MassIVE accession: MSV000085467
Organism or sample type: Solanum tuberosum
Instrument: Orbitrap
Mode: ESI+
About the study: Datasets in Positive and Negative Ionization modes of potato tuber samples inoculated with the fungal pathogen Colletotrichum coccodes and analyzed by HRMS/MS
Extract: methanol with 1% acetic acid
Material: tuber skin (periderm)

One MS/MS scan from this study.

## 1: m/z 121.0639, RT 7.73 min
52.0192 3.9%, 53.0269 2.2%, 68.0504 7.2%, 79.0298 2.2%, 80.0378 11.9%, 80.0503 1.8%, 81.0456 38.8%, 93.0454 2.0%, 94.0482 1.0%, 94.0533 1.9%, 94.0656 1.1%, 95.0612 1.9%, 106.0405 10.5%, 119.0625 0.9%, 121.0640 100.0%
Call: Best ion formula, uncertain: C8H9O+. Possibly formed in the source.
